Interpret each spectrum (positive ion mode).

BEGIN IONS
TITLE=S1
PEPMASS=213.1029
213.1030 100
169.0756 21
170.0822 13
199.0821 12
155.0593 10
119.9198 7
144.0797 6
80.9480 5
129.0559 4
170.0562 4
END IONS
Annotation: Likely formula C13H12N2O ([M+H]+, ion C13H13N2O+). Retention time: 18.6 min.

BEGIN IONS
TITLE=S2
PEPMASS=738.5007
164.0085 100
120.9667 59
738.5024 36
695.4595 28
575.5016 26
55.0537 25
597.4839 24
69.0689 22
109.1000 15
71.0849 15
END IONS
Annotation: Precursor loses C2H8NO4P to 597.4839. Fragments with one fitting formula: 71.0849 C5H11+, 55.0537 C4H7+. Retention time: 18.9 min.

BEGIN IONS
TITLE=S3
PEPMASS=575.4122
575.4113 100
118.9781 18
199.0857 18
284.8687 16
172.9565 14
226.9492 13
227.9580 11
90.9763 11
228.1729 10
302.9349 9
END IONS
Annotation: Ion formula probably C29H60NaO9+. This ion alone may not settle the call. Retention time: 18.7 min.

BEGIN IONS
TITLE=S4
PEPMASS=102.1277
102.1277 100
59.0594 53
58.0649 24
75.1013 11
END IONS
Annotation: Likely formula C6H15N ([M+H]+, ion C6H16N+). Retention time: 18.8 min.

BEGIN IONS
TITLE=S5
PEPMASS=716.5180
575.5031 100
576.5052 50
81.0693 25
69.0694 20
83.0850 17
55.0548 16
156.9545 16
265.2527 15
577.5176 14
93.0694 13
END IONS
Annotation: Fragments with one fitting formula: 93.0694 C7H9+, 83.0850 C6H11+, 81.0693 C6H9+, 69.0694 C5H9+, 55.0548 C4H7+. Retention time: 18.6 min.

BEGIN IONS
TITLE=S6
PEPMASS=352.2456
81.0176 100 CH5O4+
194.1152 55 C9H17NNaO2+
210.1096 37 C9H17NNaO3+
94.0273 35 C3H5NNaO+
136.0740 24 C6H11NNaO+
95.0320 16
165.1129 15 C7H17O4+
156.9541 12
142.1202 10
158.9660 10
END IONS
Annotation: Likely formula C18H35NO4 ([M+Na]+, ion C18H35NNaO4+). Retention time: 18.7 min.
Candidates for C18H35NO4 [M+Na]+, with the chance of each: CCCCCCCCC1OOC(CCCCCCCC(N)=O)O1 (in silico) 19%; something else 81%

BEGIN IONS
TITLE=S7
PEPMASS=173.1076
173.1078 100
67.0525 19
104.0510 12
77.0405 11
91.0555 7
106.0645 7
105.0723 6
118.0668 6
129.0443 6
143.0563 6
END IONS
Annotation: Ion formula C11H13N2+; adduct and structure open. This scan alone may not settle the call. Retention time: 18.4 min.

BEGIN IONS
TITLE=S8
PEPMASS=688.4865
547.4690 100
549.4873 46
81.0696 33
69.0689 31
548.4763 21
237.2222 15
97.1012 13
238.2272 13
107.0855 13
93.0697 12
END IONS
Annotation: Precursor loses C2H8NO4P to 547.4690. Fragments with one fitting formula: 107.0855 C8H11+, 97.1012 C7H13+, 93.0697 C7H9+, 81.0696 C6H9+. Retention time: 18.5 min.

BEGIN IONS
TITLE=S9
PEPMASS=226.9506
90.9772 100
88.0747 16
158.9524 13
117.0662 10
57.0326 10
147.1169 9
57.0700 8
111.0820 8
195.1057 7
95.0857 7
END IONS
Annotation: Not annotated. Retention time: 18.8 min.

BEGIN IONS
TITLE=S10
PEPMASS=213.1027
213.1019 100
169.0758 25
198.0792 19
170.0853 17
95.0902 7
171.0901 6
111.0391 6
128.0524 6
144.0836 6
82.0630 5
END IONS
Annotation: Ion formula C13H13N2O+; adduct and structure open. This scan alone may not settle the call. Retention time: 18.6 min.

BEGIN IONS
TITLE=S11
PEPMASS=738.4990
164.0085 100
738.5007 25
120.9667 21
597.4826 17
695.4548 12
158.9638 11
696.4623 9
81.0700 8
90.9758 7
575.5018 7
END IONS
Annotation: Precursor loses C2H8NO4P to 597.4826. Fragments with one fitting formula: 81.0700 C6H9+. Retention time: 18.9 min.

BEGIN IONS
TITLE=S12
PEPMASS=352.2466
81.0178 100 CH5O4+
194.1151 73 C9H17NNaO2+
94.0258 25 C3H5NNaO+
150.0883 21 C7H13NNaO+
80.9471 18
122.0563 11
95.0344 11 C2H7O4+
210.1066 10
156.9548 10
136.0741 9 C6H11NNaO+
END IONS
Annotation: Likely formula C18H35NO4 ([M+Na]+, ion C18H35NNaO4+). Retention time: 18.7 min.
Candidates for C18H35NO4 [M+Na]+, with the chance of each: CCCCCCCCC1OOC(CCCCCCCC(N)=O)O1 (in silico) 19%; something else 81%

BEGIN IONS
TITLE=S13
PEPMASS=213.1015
213.1025 100 precursor
198.0797 35 C12H10N2O+•
170.0838 31 C11H10N2+•
169.0768 28 C11H9N2+ (loss of C2H4O)
144.0799 13
135.0640 13
143.0731 12 C10H9N+•
155.0632 12
80.9464 10
95.0074 8
END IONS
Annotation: [M+H]+ of C13H12N2O, probably Harmine, COc1ccc2c(c1)[nH]c1c(C)nccc12. Likely class: Harmala alkaloids. Retention time: 18.4 min.
Candidates for C13H12N2O [M+H]+, with the chance of each: Harmine, COc1ccc2c(c1)[nH]c1c(C)nccc12 83%; something else 17%

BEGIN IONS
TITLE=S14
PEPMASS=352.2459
81.0182 100 CH5O4+
194.1143 42
94.0264 33 C3H5NNaO+
108.0406 15
122.0563 13
90.9768 12
136.0788 12
80.9466 10
150.0909 10 C9H12NO+
156.9562 8
END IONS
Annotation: Ion formula probably C18H35NNaO4+. This scan alone may not settle the call. Retention time: 18.5 min.
Candidates for C18H35NO4 [M+Na]+, with the chance of each: CCCCCCCCC1OOC(CCCCCCCC(N)=O)O1 (in silico) 11%; something else 89%

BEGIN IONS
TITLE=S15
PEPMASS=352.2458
81.0178 100 CH5O4+
194.1152 79 C9H17NNaO2+
80.9462 33
61.0090 31
150.0880 19
165.1113 15
122.0583 13 C5H9NNaO+
210.1093 12 C9H17NNaO3+
82.0191 11
136.0729 10 C6H11NNaO+
END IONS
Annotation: Likely formula C18H35NO4 ([M+Na]+, ion C18H35NNaO4+). This scan alone may not settle the call. Retention time: 18.4 min.
Candidates for C18H35NO4 [M+Na]+, with the chance of each: CCCCCCCCC1OOC(CCCCCCCC(N)=O)O1 (in silico) 11%; something else 89%

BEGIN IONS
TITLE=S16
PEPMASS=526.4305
133.0861 100
89.0602 60
177.1139 36
184.9832 21
341.3060 17
179.1023 15
122.0573 14
85.9962 12
120.9893 11
154.1226 11 C9H16NO+
END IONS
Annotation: Likely formula C27H56O8 ([M+NH4]+, ion C27H60NO8+). This scan alone may not settle the call. Retention time: 18.5 min.

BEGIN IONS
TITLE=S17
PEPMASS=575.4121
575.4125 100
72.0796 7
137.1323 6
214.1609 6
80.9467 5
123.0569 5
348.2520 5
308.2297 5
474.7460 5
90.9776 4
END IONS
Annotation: Ion formula probably C29H60NaO9+. This ion alone may not settle the call. Retention time: 18.6 min.

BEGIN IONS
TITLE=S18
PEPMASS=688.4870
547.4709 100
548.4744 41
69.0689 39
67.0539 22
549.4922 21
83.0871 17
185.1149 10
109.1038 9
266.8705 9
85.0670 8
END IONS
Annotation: Fragments with one fitting formula: 67.0539 C5H7+. Retention time: 18.6 min.

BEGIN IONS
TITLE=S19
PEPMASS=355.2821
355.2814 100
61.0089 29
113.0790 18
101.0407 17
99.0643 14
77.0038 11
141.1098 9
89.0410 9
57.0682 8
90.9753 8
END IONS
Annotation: Unassigned. Retention time: 18.5 min.

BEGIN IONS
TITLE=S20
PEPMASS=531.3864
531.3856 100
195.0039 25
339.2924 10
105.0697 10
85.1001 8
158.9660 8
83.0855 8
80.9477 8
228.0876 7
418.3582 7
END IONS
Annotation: Fragments with one fitting formula: 105.0697 C8H9+, 83.0855 C6H11+. Retention time: 18.8 min.

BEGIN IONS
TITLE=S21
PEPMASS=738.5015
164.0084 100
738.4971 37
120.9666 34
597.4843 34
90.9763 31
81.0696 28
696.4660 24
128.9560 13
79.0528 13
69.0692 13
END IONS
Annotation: Precursor loses C2H8NO4P to 597.4843. Fragments with one fitting formula: 81.0696 C6H9+, 69.0692 C5H9+. Retention time: 18.9 min.

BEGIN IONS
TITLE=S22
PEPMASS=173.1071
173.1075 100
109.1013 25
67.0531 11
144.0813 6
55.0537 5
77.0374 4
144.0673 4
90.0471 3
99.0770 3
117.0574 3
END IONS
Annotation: Ion formula C11H13N2+; adduct and structure open. This scan alone may not settle the call. Retention time: 18.8 min.

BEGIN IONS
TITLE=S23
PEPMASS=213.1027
213.1031 100 precursor
169.0761 83 C11H9N2+ (loss of C2H4O)
198.0791 28 C12H10N2O+•
170.0801 17
199.0814 11
184.1524 10
126.0542 9
171.0865 9
156.0606 9
117.0589 8
END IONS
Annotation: Likely formula C13H12N2O ([M+H]+, ion C13H13N2O+). This scan alone may not settle the call. Retention time: 18.8 min.
Candidates for C13H12N2O [M+H]+, with the chance of each: Harmine, COc1ccc2c(c1)[nH]c1c(C)nccc12 35%; 6-Methoxyharman, COc1ccc2[nH]c3c(C)nccc3c2c1 8%; 7-methoxy-1-methyl-2H-pyrido[3,4-b]indole, COc1ccc2c3cc[nH]c(C)c-3nc2c1 3%; something else 54%

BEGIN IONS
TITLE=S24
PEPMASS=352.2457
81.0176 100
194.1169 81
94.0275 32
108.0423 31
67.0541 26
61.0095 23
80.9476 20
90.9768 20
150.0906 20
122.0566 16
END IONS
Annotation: Ion formula probably C18H35NNaO4+. This scan alone may not settle the call. Retention time: 18.9 min.

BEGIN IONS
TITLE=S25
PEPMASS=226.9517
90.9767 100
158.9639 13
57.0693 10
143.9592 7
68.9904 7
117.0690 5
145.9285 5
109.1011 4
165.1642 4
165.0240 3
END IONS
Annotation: Reads as salt cluster ion (C3HO4F3Na3+). Retention time: 18.6 min.

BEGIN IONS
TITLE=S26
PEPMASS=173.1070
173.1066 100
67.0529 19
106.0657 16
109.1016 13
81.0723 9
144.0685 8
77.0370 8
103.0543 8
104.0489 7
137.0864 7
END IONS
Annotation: Ion formula probably C11H13N2+. Retention time: 18.8 min.

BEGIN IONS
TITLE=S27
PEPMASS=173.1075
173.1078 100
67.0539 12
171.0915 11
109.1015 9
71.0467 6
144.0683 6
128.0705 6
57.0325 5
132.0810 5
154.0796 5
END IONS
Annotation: Ion formula probably C11H13N2+. Retention time: 18.6 min.

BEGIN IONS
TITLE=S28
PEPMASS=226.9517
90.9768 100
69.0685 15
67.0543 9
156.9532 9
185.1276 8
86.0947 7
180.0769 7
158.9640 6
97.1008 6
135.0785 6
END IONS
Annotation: No annotation. Retention time: 18.8 min.

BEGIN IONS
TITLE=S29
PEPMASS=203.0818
185.0710 100 C11H9N2O+ (loss of H2O)
130.0640 21
203.0852 21
140.0491 18 C10H6N+ (loss of CH5NO2)
103.0549 12 C8H7+
120.0534 11
66.0338 11 C4H4N+
117.0594 9
132.0453 9 C8H6NO+ (loss of C3H5NO)
92.0492 8 C6H6N+
END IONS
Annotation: [M+H]+ of C11H10N2O2, probably Vasicinone, O=c1c2ccccc2nc2n1CCC2O. Likely class: Diazanaphthalenes. Retention time: 18.6 min.
Candidates for C11H10N2O2 [M+H]+, with the chance of each: Vasicinone, O=c1c2ccccc2nc2n1CCC2O 71%; something else 29%

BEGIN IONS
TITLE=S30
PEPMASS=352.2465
81.0184 100 CH5O4+
194.1135 67
94.0265 25 C3H5NNaO+
80.9469 23
150.0895 20 C7H13NNaO+
108.0429 17 C4H7NNaO+
122.0557 16
158.9640 14
90.9770 13
61.0100 12
END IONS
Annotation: Likely formula C18H35NO4 ([M+Na]+, ion C18H35NNaO4+). This scan alone may not settle the call. Retention time: 18.9 min.
Candidates for C18H35NO4 [M+Na]+, with the chance of each: CCCCCCCCC1OOC(CCCCCCCC(N)=O)O1 (in silico) 12%; something else 88%

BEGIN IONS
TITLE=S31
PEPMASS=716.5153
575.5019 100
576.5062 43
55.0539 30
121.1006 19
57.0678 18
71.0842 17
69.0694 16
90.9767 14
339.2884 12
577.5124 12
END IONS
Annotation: Fragments with one fitting formula: 121.1006 C9H13+, 69.0694 C5H9+, 55.0539 C4H7+. Retention time: 18.5 min.

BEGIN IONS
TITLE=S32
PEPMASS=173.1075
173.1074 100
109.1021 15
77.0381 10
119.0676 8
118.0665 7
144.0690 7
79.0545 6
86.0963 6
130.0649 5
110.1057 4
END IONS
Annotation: Ion formula probably C11H13N2+. Retention time: 18.6 min.

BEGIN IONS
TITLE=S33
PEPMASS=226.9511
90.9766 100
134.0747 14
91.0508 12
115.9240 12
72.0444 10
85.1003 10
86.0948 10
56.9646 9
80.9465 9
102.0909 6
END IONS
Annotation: Reads as salt cluster ion (C3HO4F3Na3+). This scan alone may not settle the call. Retention time: 18.5 min.

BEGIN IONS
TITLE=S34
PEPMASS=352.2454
81.0176 100 CH5O4+
194.1147 30 C9H17NNaO2+
61.0094 22
210.1115 20
90.9767 14
80.9479 12
192.0968 12
165.1122 11 C7H17O4+
171.1513 10
158.9639 9
END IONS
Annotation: Ion formula probably C18H35NNaO4+. Retention time: 18.9 min.
Candidates for C18H35NO4 [M+Na]+, with the chance of each: CCCCCCCCC1OOC(CCCCCCCC(N)=O)O1 (in silico) 14%; something else 86%

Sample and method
Sample origin: Pseudomonas aeruginosa
Instrument: timsTOF Pro
Preparation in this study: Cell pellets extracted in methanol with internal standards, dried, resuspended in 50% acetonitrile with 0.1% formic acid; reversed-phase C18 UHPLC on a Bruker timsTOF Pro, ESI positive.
Extract: methanol
Material: bacterial cell pellet
Medium: LB medium
Time: grown to OD600 about 2
Method: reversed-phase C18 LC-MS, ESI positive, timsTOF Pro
Strain: isolate F2166
Dataset: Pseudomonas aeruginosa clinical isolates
Tags: Pseudomonas aeruginosa
Accession: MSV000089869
